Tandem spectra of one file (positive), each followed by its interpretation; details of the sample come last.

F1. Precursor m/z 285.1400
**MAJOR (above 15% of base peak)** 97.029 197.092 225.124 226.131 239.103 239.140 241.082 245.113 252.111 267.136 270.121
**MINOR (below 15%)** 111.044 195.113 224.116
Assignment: No annotation. Eluted at 0.7 min.

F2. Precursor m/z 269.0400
**MAJOR (above 15% of base peak)** 97.029 [C5H5O2+ (loss of C3H10KNaO4)] 251.140 269.037
**MINOR (below 15%)** 93.070 [C7H9+ (loss of CH6KNaO6)] 95.049 [C6H7O+ (loss of C2H8KNaO5)] 101.060 [C5H9O2+ (loss of C3H6KNaO4)] 111.044 [C6H7O2+ (loss of C2H8KNaO4)] 163.076 195.000 207.150 209.132 223.146 237.011 251.106
Assignment: Best ion formula, uncertain: C8H15KNaO6+. This ion alone may not settle the call. Confidence 0.73. Eluted at 0.7 min.

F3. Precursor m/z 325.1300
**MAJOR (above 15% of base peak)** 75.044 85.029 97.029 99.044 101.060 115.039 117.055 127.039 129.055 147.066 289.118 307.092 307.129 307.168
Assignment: Small ions: 147.066 C6H11O4+, 129.055 C6H9O3+, 127.039 C6H7O3+, 117.055 C5H9O3+, 115.039 C5H7O3+, 101.060 C5H9O2+, 99.044 C5H7O2+, 97.029 C5H5O2+, 85.029 C4H5O2+, 75.044 C3H7O2+. Eluted at 0.7 min.

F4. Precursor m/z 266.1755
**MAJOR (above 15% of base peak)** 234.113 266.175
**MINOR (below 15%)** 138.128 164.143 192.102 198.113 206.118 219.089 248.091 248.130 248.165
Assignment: Best ion formula, uncertain: C15H24NO3+. This scan alone may not settle the call. Eluted at 0.7 min.

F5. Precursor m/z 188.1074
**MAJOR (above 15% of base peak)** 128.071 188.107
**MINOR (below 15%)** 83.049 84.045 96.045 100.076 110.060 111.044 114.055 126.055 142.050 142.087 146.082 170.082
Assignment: Best ion formula, uncertain: C12H14NO+. This ion alone may not settle the call. Eluted at 0.7 min.

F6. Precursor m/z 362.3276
**MAJOR (above 15% of base peak)** 120.102 [C5H14NO2+] 362.327 [precursor]
**MINOR (below 15%)** 84.045 [C4H6NO+] 88.076 [C4H10NO+] 102.092 [C5H12NO+] 116.071 [C5H10NO2+] 129.018 132.101 [C6H14NO2+] 136.062 138.055 168.066 248.865 304.137 318.303
Assignment: C20H44NO4+; most likely C20H44NO4 as [M]+. No structure assigned. Confidence 0.73. Eluted at 0.9 min.
Candidates for C20H44NO4 [M]+, with the chance of each: CCCCCCCCCCCCOCC(O)C[N+](C)(CCO)CCO (15%) | none of these (85%)

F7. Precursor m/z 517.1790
**MAJOR (above 15% of base peak)** 84.045 [C4H6NO+] 102.055 [C4H8NO2+] 130.050 [C5H8NO3+] 147.077 [C5H11N2O3+] 168.066 [C8H10NO3+] 195.076 [C9H11N2O3+] 196.060 [C9H10NO4+] 213.088 [C9H13N2O4+] 241.082 [C10H13N2O5+] 259.093 [C10H15N2O6+] 342.130 [C14H20N3O7+ (loss of C6H9NO5)] 453.164 471.172 [C19H27N4O10+ (loss of CH2O2)] 499.167 [C20H27N4O11+ (loss of H2O)]
Assignment: Best ion formula, uncertain: C20H29N4O12+. Confidence 0.80. Eluted at 0.9 min.

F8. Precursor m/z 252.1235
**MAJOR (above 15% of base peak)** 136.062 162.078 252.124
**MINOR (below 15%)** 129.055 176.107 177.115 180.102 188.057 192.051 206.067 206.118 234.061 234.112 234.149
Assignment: Best ion formula, uncertain: C13H18NO4+. This scan alone may not settle the call. Eluted at 1.0 min.

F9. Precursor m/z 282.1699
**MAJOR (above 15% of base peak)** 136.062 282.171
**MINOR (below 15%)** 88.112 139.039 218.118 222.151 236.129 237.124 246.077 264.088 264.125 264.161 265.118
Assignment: Best ion formula, uncertain: C15H24NO4+. This scan alone may not settle the call. Eluted at 1.1 min.

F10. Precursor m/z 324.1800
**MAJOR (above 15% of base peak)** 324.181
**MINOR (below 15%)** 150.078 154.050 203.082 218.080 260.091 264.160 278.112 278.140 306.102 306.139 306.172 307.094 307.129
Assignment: Best ion formula, uncertain: C17H26NO5+. This scan alone may not settle the call. Eluted at 1.5 min.

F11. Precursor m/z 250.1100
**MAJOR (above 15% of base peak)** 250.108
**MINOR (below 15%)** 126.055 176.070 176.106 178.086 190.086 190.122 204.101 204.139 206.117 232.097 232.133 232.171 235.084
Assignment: No confident match or formula. Eluted at 1.9 min.

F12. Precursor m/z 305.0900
**MAJOR (above 15% of base peak)** 97.005 [C3H6KO+] 111.021 [C4H8KO+ (loss of C9H10N2O3)] 195.078 [C9H16KO2+ (loss of C4H2N2O2)] 209.094 [C10H18KO2+ (loss of C3N2O2)] 259.145
**MINOR (below 15%)** 81.070 [C6H9+] 99.081 [C6H11O+] 177.067 [C9H14KO+ (loss of C4H4N2O3)] 179.083 [C9H16KO+ (loss of C4H2N2O3)] 191.083 [C10H16KO+ (loss of C3H2N2O3)] 273.124 287.103 287.138
Assignment: Best ion formula, uncertain: C13H18KN2O4+. This ion alone may not settle the call. Confidence 0.52. Eluted at 2.5 min.

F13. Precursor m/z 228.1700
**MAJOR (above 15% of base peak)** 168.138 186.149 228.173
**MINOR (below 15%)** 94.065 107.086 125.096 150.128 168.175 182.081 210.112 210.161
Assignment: Small ions: 168.138 C10H18NO+, 150.128 C10H16N+. Eluted at 2.7 min.

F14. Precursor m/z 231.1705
**MAJOR (above 15% of base peak)** 86.097 [C5H12N+ (loss of C6H11NO3)] 101.060 [C5H9O2+ (loss of C6H14N2O)] 114.092 [C6H12NO+ (loss of C5H11NO2)] 132.102 [C6H14NO2+ (loss of C5H9NO)] 143.071 [C7H11O3+ (loss of C4H12N2)] 185.165 [C10H21N2O+ (loss of CH2O2)] 202.123 214.144 [C11H20NO3+ (loss of NH3)] 231.171 [precursor]
**MINOR (below 15%)** 89.060 99.044 [C5H7O2+ (loss of C6H16N2O)] 111.044 [C6H7O2+ (loss of C5H16N2O)] 186.058 214.123
Assignment: C11H23N2O3+; most likely C11H22N2O3 as [M+H]+. No structure assigned. Confidence 0.96. Eluted at 2.7 min.

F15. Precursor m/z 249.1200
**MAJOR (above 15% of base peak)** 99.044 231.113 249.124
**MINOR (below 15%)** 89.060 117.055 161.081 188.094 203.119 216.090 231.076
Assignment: Small ions: 117.055 C5H9O3+, 99.044 C5H7O2+. Eluted at 3.0 min.

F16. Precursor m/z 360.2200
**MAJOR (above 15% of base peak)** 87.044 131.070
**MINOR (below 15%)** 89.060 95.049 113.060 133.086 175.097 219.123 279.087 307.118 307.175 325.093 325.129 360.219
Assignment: Small ions: 131.070 C6H11O3+, 113.060 C6H9O2+, 89.060 C4H9O2+, 87.044 C4H7O2+. Formula candidates: C18H34NO4S+, score 0.10. Eluted at 3.0 min.

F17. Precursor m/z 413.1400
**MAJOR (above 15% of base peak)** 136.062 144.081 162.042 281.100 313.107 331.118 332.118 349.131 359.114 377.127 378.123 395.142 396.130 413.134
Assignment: Small ions: 162.042 C6H4N5O+, 144.081 C10H10N+, 136.062 C5H6N5+. Eluted at 3.0 min.

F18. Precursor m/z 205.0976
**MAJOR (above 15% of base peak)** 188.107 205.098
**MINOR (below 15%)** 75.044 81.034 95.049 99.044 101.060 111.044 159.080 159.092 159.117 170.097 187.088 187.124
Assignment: Composition C11H13N2O2+; not identified further. Eluted at 3.2 min.

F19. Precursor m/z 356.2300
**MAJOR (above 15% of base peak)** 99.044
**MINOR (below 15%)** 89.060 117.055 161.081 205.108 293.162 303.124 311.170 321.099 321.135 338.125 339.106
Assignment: Small ions: 117.055 C5H9O3+, 99.044 C5H7O2+. Eluted at 3.3 min.

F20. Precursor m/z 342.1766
**MAJOR (above 15% of base peak)** 99.044 [C5H7O2+] 103.075 [C5H11O2+] 117.055 [C5H9O3+] 161.081 [C7H13O4+ (loss of C6H15NO5)] 205.107 [C9H17O5+ (loss of C4H11NO4)] 279.144 [C12H23O7+ (loss of CH5NO2)]
**MINOR (below 15%)** 87.044 [C4H7O2+] 89.060 [C4H9O2+] 103.039 [C4H7O3+] 141.055 163.097 203.091 249.133 [C11H21O6+ (loss of C2H7NO3)] 261.134 [C12H21O6+ (loss of CH7NO3)]
Assignment: C13H28NO9+; most likely C13H24O9 as [M+NH4]+. No structure assigned. Confidence 0.82. Eluted at 3.4 min.

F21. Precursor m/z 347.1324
**MAJOR (above 15% of base peak)** 289.126 [C11H22NaO7+ (loss of C2H2O2)] 347.131 [precursor]
**MINOR (below 15%)** 81.070 [C6H9+] 83.049 [C5H7O+] 86.060 97.065 [C6H9O+] 101.060 [C5H9O2+] 109.065 [C7H9O+] 137.060 [C8H9O2+] 275.110 [C10H20NaO7+ (loss of C3H4O2)] 312.115 315.134 329.114 329.150
Assignment: C13H24NaO9+; most likely C13H24O9 as [M+Na]+. No structure assigned. This ion alone may not settle the call. Confidence 0.72. Eluted at 3.4 min.

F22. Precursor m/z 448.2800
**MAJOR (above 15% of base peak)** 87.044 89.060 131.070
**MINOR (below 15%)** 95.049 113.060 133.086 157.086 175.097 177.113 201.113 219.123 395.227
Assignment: Small ions: 133.086 C6H13O3+, 131.070 C6H11O3+, 113.060 C6H9O2+, 95.049 C6H7O+, 89.060 C4H9O2+, 87.044 C4H7O2+. Formula candidates: C20H44NNaO6P+, score 0.08. Eluted at 3.6 min.

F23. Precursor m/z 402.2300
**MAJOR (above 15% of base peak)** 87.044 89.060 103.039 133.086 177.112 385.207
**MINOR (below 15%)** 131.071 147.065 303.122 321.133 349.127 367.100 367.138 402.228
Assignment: Small ions: 147.065 C6H11O4+, 133.086 C6H13O3+, 131.071 C6H11O3+, 103.039 C4H7O3+, 89.060 C4H9O2+, 87.044 C4H7O2+. Eluted at 3.6 min.

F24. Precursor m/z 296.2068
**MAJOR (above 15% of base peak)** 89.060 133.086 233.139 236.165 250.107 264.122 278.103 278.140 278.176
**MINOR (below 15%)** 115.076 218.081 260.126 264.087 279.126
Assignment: Small ions: 133.086 C6H13O3+, 89.060 C4H9O2+. Eluted at 3.8 min.

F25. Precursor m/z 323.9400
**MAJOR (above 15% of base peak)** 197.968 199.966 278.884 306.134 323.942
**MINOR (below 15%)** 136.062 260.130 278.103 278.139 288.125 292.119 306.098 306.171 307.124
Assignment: Unassigned. Eluted at 3.8 min.

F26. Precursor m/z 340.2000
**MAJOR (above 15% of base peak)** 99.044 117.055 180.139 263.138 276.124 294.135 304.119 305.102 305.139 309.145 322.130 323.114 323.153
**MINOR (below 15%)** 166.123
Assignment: Small ions: 166.123 C10H16NO+, 117.055 C5H9O3+, 99.044 C5H7O2+. Eluted at 3.9 min.

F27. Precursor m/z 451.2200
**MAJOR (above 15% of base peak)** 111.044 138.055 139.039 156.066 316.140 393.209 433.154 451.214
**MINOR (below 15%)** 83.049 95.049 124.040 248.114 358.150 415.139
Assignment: Small ions: 156.066 C7H10NO3+, 139.039 C7H7O3+, 138.055 C7H8NO2+, 124.040 C6H6NO2+, 111.044 C6H7O2+, 95.049 C6H7O+, 83.049 C5H7O+. Eluted at 4.0 min.

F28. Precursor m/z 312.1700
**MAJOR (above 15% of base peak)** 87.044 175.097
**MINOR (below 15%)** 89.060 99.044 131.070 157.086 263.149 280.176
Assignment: Small ions: 131.070 C6H11O3+, 99.044 C5H7O2+, 89.060 C4H9O2+, 87.044 C4H7O2+. Eluted at 4.0 min.

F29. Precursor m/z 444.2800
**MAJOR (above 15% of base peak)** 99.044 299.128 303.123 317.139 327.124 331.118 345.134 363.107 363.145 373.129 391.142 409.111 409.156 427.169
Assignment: Small ions: 99.044 C5H7O2+. Eluted at 4.0 min.

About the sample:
Source given for the study: environmental samples
Mass spectrometer: Q Exactive
Setting: coral reef, Moorea
Extract: solid-phase extraction (PPL)
Material: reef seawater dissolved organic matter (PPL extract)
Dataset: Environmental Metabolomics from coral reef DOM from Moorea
